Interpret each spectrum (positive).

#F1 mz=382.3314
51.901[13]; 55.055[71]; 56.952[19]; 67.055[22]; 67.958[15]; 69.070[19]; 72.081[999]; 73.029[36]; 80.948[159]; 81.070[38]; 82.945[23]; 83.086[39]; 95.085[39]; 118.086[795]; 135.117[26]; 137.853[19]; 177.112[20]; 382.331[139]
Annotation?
A weak lead: FA 18:1 amide of valine, C23H43NO3, [M+H]+. Elutes at 332 s.
Peak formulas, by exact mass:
m/z 55.055 C4H7+
m/z 72.081 C4H10N+
m/z 118.086 C5H12NO2+
m/z 382.331 C23H44NO3+ (precursor)

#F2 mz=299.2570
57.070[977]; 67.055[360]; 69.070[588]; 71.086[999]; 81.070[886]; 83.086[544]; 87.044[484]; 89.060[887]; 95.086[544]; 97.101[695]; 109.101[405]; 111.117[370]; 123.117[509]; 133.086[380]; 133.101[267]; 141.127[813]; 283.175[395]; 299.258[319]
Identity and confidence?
Ion C18H35O3+, likely [M+H]+ of C18H34O3; structure open. Elutes at 332 s.
Peak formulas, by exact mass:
m/z 57.070 C4H9+
m/z 67.055 C5H7+
m/z 69.070 C5H9+
m/z 71.086 C5H11+
m/z 81.070 C6H9+
m/z 83.086 C6H11+
m/z 87.044 C4H7O2+
m/z 95.086 C7H11+
m/z 97.101 C7H13+
m/z 109.101 C8H13+
m/z 111.117 C8H15+
m/z 123.117 C9H15+
m/z 133.101 C10H13+
m/z 141.127 C9H17O+
m/z 299.258 C18H35O3+ (precursor)
Chance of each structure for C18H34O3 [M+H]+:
FA 18:1+1O, CCCCCCCCC1OC1CCCCCCCC(=O)O: 6%
10-Oxooctadecanoic acid, CCCCCCCCC(=O)CCCCCCCCC(=O)O: 4%
not listed: 90%

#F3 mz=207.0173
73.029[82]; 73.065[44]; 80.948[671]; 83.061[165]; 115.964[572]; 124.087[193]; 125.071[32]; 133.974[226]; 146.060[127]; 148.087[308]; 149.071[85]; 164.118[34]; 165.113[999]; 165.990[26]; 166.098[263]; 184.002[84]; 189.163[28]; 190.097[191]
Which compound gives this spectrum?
Small ions: 83.061 C4H7N2+, 73.029 C3H5O2+. Formula: undetermined. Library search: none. Elutes at 333 s.

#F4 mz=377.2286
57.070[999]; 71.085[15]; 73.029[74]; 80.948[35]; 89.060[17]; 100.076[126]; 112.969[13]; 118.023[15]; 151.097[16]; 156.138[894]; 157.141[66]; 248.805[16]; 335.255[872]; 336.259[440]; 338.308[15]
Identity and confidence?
Small ions: 156.138 C9H18NO+, 73.029 C3H5O2+, 57.070 C4H9+. Formula: undetermined. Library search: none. Elutes at 333 s.

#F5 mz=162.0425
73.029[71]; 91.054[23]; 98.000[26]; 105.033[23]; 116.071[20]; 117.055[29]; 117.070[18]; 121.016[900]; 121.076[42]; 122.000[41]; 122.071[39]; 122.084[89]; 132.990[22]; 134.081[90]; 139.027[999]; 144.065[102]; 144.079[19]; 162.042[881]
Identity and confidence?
Likely calcium adduct ion: CaC2H10N4O2+. Elutes at 333 s.

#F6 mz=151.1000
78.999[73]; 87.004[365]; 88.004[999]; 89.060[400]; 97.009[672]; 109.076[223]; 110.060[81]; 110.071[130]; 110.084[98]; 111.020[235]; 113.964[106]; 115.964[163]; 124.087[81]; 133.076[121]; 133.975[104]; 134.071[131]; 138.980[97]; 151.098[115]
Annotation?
Small ions: 110.060 C6H8NO+. Formula: undetermined. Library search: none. Elutes at 333 s.

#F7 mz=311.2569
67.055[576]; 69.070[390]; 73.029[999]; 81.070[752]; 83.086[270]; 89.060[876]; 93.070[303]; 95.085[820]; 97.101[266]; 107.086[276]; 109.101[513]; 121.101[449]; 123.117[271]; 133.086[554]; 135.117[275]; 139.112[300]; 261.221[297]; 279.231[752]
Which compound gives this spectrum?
Ion formula probably C19H35O3+. Elutes at 336 s.
Peak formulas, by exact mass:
m/z 67.055 C5H7+
m/z 69.070 C5H9+
m/z 73.029 C3H5O2+
m/z 81.070 C6H9+
m/z 83.086 C6H11+
m/z 93.070 C7H9+
m/z 95.085 C7H11+
m/z 97.101 C7H13+
m/z 107.086 C8H11+
m/z 109.101 C8H13+
m/z 121.101 C9H13+
m/z 123.117 C9H15+
m/z 135.117 C10H15+
m/z 139.112 C9H15O+
m/z 261.221 C18H29O+
m/z 279.231 C18H31O2+

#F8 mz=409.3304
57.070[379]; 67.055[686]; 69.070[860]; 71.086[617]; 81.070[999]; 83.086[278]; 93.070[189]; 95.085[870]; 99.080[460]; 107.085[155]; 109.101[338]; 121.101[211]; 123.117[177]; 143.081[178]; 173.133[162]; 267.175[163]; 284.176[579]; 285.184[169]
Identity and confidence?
Ion C25H45O4+, likely [M+H-H2O]+ of C25H46O5; structure open. Elutes at 337 s.
Peak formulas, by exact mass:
m/z 57.070 C4H9+
m/z 67.055 C5H7+
m/z 69.070 C5H9+
m/z 71.086 C5H11+
m/z 81.070 C6H9+
m/z 83.086 C6H11+
m/z 93.070 C7H9+
m/z 95.085 C7H11+
m/z 99.080 C6H11O+
m/z 107.085 C8H11+
m/z 109.101 C8H13+
m/z 121.101 C9H13+
m/z 123.117 C9H15+
m/z 173.133 C13H17+

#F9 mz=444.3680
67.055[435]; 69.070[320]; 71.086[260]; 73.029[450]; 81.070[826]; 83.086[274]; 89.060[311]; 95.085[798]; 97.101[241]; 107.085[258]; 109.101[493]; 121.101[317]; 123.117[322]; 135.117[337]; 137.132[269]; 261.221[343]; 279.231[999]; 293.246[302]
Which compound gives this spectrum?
Ion C25H50NO5+, likely [M+NH4]+ of C25H46O5; structure open. Elutes at 337 s.
Peak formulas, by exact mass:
m/z 67.055 C5H7+
m/z 69.070 C5H9+
m/z 71.086 C5H11+
m/z 73.029 C3H5O2+
m/z 81.070 C6H9+
m/z 83.086 C6H11+
m/z 95.085 C7H11+
m/z 97.101 C7H13+
m/z 107.085 C8H11+
m/z 109.101 C8H13+
m/z 121.101 C9H13+
m/z 123.117 C9H15+
m/z 135.117 C10H15+
m/z 137.132 C10H17+

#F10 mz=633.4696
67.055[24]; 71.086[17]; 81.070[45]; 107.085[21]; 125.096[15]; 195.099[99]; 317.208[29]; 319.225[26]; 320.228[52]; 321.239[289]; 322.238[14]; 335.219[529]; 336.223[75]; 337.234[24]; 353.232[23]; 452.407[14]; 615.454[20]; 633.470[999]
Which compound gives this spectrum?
Ion C36H66NaO7+, likely [M+Na]+ of C36H66O7; structure open. Class: Fatty Acyls. Elutes at 337 s.
Peak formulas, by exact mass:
m/z 67.055 C5H7+
m/z 81.070 C6H9+
m/z 107.085 C8H11+
m/z 195.099 C9H16NaO3+
m/z 317.208 C18H30NaO3+
m/z 321.239 C18H34NaO3+
m/z 335.219 C18H32NaO4+
m/z 337.234 C18H34NaO4+
m/z 353.232 C20H33O5+
m/z 633.470 C36H66NaO7+ (precursor)
Chance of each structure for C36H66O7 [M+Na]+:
CCCCCC=CCC(O)C(O)CCCCCCCC(=O)OOC(=O)CCCCCCCC=CCC(O)CCCCCC (in silico): 15%
CCCCCCC(O)CC=CCCCCCCCC(=O)OOOC(=O)CCCCCCCC=CCC(O)CCCCCC: 6%
not listed: 79%

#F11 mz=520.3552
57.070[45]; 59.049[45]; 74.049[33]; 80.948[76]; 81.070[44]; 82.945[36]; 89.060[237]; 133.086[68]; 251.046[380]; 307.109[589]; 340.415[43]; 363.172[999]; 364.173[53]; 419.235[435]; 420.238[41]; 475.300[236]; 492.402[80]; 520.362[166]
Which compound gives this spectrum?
[M+NH4]+ of C30H47O4P; best candidate, uncertain: bis(2,4-ditert-butylphenyl) ethyl phosphate, CCOP(=O)(Oc1ccc(C(C)(C)C)cc1C(C)(C)C)Oc1ccc(C(C)(C)C)cc1C(C)(C)C. Elutes at 337 s.
Peak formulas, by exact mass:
m/z 57.070 C4H9+
m/z 59.049 C3H7O+
m/z 81.070 C6H9+
m/z 251.046 C12H12O4P+
m/z 307.109 C16H20O4P+
m/z 363.172 C20H28O4P+
m/z 419.235 C24H36O4P+
Chance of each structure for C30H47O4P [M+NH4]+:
bis(2,4-ditert-butylphenyl) ethyl phosphate, CCOP(=O)(Oc1ccc(C(C)(C)C)cc1C(C)(C)C)Oc1ccc(C(C)(C)C)cc1C(C)(C)C: 64%
not listed: 36%

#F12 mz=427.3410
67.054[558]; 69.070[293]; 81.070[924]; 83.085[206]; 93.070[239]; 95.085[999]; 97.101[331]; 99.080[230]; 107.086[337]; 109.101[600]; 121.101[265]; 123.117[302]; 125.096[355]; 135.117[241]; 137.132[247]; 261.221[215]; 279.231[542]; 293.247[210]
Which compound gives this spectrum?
Ion formula probably C25H47O5+. Elutes at 338 s.
Peak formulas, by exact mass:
m/z 67.054 C5H7+
m/z 69.070 C5H9+
m/z 81.070 C6H9+
m/z 83.085 C6H11+
m/z 93.070 C7H9+
m/z 95.085 C7H11+
m/z 97.101 C7H13+
m/z 99.080 C6H11O+
m/z 107.086 C8H11+
m/z 109.101 C8H13+
m/z 121.101 C9H13+
m/z 123.117 C9H15+
m/z 125.096 C8H13O+
m/z 135.117 C10H15+
m/z 137.132 C10H17+
m/z 279.231 C18H31O2+
m/z 293.247 C19H33O2+

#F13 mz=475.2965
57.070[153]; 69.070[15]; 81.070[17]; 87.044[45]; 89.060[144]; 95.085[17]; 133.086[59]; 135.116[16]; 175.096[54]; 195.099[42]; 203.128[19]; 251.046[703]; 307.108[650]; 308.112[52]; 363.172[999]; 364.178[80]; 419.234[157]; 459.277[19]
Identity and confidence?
Ion C28H44O4P+, likely [M+H]+ of C28H43O4P; structure open. Class: Organic phosphoric acids and derivatives. Elutes at 338 s.
Peak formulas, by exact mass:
m/z 57.070 C4H9+
m/z 251.046 C12H12O4P+
m/z 307.108 C16H20O4P+
m/z 363.172 C20H28O4P+
m/z 419.234 C24H36O4P+
Chance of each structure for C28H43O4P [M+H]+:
bis(2,4-ditert-butylphenyl) hydrogen phosphate, CC(C)(C)c1ccc(OP(=O)(O)Oc2ccc(C(C)(C)C)cc2C(C)(C)C)c(C(C)(C)C)c1: 30%
bis(2,6-ditert-butylphenyl) hydrogen phosphate, CC(C)(C)c1cccc(C(C)(C)C)c1OP(=O)(O)Oc1c(C(C)(C)C)cccc1C(C)(C)C: 7%
CC(C)(C)CC(C)(C)c1ccc(OP(=O)(O)Oc2ccc(C(C)(C)CC(C)(C)C)cc2)cc1: 4%
bis(3,5-ditert-butylphenyl) hydrogen phosphate, CC(C)(C)c1cc(OP(=O)(O)Oc2cc(C(C)(C)C)cc(C(C)(C)C)c2)cc(C(C)(C)C)c1: 3%
not listed: 56%

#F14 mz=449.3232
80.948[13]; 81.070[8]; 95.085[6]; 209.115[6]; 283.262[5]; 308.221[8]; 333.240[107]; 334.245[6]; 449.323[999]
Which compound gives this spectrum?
Ion formula probably C25H46NaO5+. Elutes at 338 s.
Peak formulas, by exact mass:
m/z 81.070 C6H9+
m/z 95.085 C7H11+
m/z 209.115 C10H18NaO3+
m/z 283.262 C18H35O2+
m/z 333.240 C19H34NaO3+
m/z 449.323 C25H46NaO5+ (precursor)
Chance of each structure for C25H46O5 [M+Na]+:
CCC(O)CC(O)CCC1C(C)CCC2C(O)C(C)CC(OC(=O)C(C)(C)CC)C12: 17%
not listed: 83%

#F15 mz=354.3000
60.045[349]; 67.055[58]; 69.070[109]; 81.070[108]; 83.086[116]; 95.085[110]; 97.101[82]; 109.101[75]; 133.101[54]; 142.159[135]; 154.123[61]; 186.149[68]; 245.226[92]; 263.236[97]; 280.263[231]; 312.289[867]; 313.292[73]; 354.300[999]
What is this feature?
Ion C21H40NO3+, likely [M+H]+ of C21H39NO3; structure open. Class: Fatty Acyls. Elutes at 339 s.
Peak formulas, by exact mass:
m/z 60.045 C2H6NO+
m/z 67.055 C5H7+
m/z 69.070 C5H9+
m/z 81.070 C6H9+
m/z 83.086 C6H11+
m/z 95.085 C7H11+
m/z 97.101 C7H13+
m/z 109.101 C8H13+
m/z 133.101 C10H13+
m/z 142.159 C9H20N+
m/z 154.123 C9H16NO+
m/z 186.149 C10H20NO2+
m/z 245.226 C18H29+
m/z 263.236 C18H31O+
m/z 280.263 C18H34NO+
m/z 312.289 C19H38NO2+
m/z 354.300 C21H40NO3+ (precursor)
Chance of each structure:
methyl 10-acetamido-9-hydroxyoctadecanoate, CCCCCCCCC(NC(C)=O)C(O)CCCCCCCC(=O)OC as [M+H-H2O]+: 18%
CCCCCCCCC1N=C(C)OC1CCCCCCCC(=O)OC as [M+H]+: 8%
methyl 8-[(2S,3R)-1-acetyl-3-octylaziridin-2-yl]octanoate, CCCCCCCCC1C(CCCCCCCC(=O)OC)N1C(C)=O as [M+H]+: 7%
CCCCCCCCC1OC(C)=NC1CCCCCCCC(=O)OC as [M+H]+: 6%
not listed: 61%

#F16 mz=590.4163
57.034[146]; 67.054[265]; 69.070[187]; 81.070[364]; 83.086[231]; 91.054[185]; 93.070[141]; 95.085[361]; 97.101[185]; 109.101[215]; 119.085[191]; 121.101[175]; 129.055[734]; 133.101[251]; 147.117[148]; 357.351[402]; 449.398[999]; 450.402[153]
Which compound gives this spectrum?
Ion formula probably C31H61NO7P+. Elutes at 339 s.
Peak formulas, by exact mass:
m/z 57.034 C3H5O+
m/z 67.054 C5H7+
m/z 69.070 C5H9+
m/z 81.070 C6H9+
m/z 83.086 C6H11+
m/z 91.054 C7H7+
m/z 93.070 C7H9+
m/z 95.085 C7H11+
m/z 97.101 C7H13+
m/z 109.101 C8H13+
m/z 119.085 C9H11+
m/z 121.101 C9H13+
m/z 129.055 C6H9O3+
m/z 133.101 C10H13+
m/z 147.117 C11H15+
m/z 357.351 C26H45+
m/z 449.398 C29H53O3+

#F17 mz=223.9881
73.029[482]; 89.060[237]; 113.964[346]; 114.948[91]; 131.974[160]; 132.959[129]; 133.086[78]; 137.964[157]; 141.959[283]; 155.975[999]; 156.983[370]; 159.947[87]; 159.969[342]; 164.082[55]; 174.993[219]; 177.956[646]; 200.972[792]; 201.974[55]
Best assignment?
Likely inorganic or metal-containing ion. Elutes at 339 s.

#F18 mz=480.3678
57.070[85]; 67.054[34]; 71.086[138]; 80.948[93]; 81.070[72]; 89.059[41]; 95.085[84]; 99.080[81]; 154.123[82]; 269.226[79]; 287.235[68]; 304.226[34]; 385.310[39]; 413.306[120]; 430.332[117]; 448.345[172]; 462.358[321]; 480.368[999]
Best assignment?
Ion formula probably C28H50NO5+. Elutes at 340 s.
Peak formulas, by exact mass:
m/z 57.070 C4H9+
m/z 67.054 C5H7+
m/z 71.086 C5H11+
m/z 81.070 C6H9+
m/z 95.085 C7H11+
m/z 99.080 C6H11O+
m/z 154.123 C9H16NO+
m/z 304.226 C19H30NO2+
m/z 385.310 C26H41O2+
m/z 413.306 C27H41O3+
m/z 430.332 C27H44NO3+
m/z 462.358 C28H48NO4+
m/z 480.368 C28H50NO5+ (precursor)

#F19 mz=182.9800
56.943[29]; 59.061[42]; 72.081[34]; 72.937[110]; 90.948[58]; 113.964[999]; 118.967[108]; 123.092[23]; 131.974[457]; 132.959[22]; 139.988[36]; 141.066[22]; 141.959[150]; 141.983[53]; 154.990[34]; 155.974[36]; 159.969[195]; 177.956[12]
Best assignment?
Likely inorganic or metal-containing ion. Elutes at 340 s.

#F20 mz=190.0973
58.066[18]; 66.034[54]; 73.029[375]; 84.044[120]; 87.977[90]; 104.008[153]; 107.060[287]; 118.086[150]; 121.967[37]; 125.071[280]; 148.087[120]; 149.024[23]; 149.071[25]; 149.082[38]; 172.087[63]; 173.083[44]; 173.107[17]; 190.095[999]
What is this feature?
Precursor loses H2O to 172.087, C2H2O to 148.087. Small ions: 148.087 C8H10N3+, 107.060 C6H7N2+, 84.044 C4H6NO+, 66.034 C4H4N+. Often a marker: 84.044 (glutamate or glutamine fragment); isomers are possible. Formula: undetermined. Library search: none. Elutes at 341 s.

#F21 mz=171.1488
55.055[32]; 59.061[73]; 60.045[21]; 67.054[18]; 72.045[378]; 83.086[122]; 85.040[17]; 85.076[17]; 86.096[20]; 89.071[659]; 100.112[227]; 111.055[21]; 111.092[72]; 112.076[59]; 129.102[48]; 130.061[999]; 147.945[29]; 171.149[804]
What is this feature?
Ion C9H19N2O+, likely [M+H]+ of C9H18N2O; structure open. Elutes at 342 s.
Peak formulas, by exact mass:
m/z 59.061 C2H7N2+
m/z 72.045 C3H6NO+
m/z 83.086 C6H11+
m/z 89.071 C3H9N2O+
m/z 100.112 C6H14N+
m/z 111.092 C6H11N2+
m/z 112.076 C6H10NO+
m/z 129.102 C6H13N2O+
m/z 171.149 C9H19N2O+ (precursor)
Chance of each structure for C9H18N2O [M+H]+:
3-amino-N-cyclohexylpropanamide, NCCC(=O)NC1CCCCC1: 21%
3-amino-N-(1-methylcyclopentyl)propanamide, CC1(NC(=O)CCN)CCCC1: 5%
2-amino-N-cyclohexylpropanamide, CC(N)C(=O)NC1CCCCC1: 3%
3-Cyclohexyl-1,1-dimethylurea, CN(C)C(=O)NC1CCCCC1: 3%
not listed: 68%

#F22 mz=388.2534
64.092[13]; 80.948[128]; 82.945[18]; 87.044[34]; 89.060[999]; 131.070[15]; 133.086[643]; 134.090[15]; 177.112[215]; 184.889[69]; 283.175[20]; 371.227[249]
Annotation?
Likely Octaethylene glycol, OCCOCCOCCOCCOCCOCCOCCOCCO (C16H34O9, [M+NH4]+). Class: Organooxygen compounds. Elutes at 344 s.
Peak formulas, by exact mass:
m/z 89.060 C4H9O2+ (*CCOCCO)
m/z 133.086 C6H13O3+ (*CCOCCOCCO)
m/z 177.112 C8H17O4+ (*CCOCCOCCOCCO)
m/z 371.227 C16H35O9+
Chance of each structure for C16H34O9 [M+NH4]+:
Octaethylene glycol, OCCOCCOCCOCCOCCOCCOCCOCCO: 90%
not listed: 10%

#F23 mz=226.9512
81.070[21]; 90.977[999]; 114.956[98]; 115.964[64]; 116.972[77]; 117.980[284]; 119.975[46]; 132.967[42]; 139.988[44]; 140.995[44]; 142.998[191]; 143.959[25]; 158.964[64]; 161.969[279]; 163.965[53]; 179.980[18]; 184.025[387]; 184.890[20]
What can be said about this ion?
Likely inorganic or metal-containing ion. Elutes at 344 s.

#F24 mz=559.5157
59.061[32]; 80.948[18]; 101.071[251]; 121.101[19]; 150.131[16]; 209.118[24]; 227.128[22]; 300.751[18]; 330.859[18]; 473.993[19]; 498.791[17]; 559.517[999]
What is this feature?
[M+Na]+ of C34H68N2O2; a weak lead is N-[2-(hexadecanoylamino)ethyl]hexadecanamide, CCCCCCCCCCCCCCCC(=O)NCCNC(=O)CCCCCCCCCCCCCCC or something close to it. Another ion of the same compound would help confirm this. Elutes at 344 s.
Peak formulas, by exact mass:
m/z 59.061 C2H7N2+
m/z 101.071 C4H9N2O+
m/z 121.101 C9H13+
m/z 559.517 C34H68N2NaO2+ (precursor)

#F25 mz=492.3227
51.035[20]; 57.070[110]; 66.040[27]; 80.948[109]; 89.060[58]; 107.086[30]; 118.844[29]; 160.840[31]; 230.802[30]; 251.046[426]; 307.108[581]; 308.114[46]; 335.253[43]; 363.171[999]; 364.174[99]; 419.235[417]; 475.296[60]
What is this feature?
[M+NH4]+ of C28H43O4P; best candidate, uncertain: bis(2,4-ditert-butylphenyl) hydrogen phosphate, CC(C)(C)c1ccc(OP(=O)(O)Oc2ccc(C(C)(C)C)cc2C(C)(C)C)c(C(C)(C)C)c1. Class: Organic phosphoric acids and derivatives. Elutes at 345 s.
Peak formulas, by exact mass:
m/z 57.070 C4H9+
m/z 251.046 C12H12O4P+
m/z 307.108 C16H20O4P+
m/z 363.171 C20H28O4P+
m/z 419.235 C24H36O4P+
m/z 475.296 C28H44O4P+
Chance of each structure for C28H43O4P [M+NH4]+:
bis(2,4-ditert-butylphenyl) hydrogen phosphate, CC(C)(C)c1ccc(OP(=O)(O)Oc2ccc(C(C)(C)C)cc2C(C)(C)C)c(C(C)(C)C)c1: 63%
bis(2,6-ditert-butylphenyl) hydrogen phosphate, CC(C)(C)c1cccc(C(C)(C)C)c1OP(=O)(O)Oc1c(C(C)(C)C)cccc1C(C)(C)C: 4%
bis(3,5-ditert-butylphenyl) hydrogen phosphate, CC(C)(C)c1cc(OP(=O)(O)Oc2cc(C(C)(C)C)cc(C(C)(C)C)c2)cc(C(C)(C)C)c1: 3%
not listed: 30%

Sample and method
Source given for the study: environmental samples
Instrument: Q Exactive
Preparation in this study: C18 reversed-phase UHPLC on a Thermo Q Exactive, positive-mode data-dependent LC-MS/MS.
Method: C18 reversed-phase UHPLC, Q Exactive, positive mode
Study: EMP 500 Metabolomics
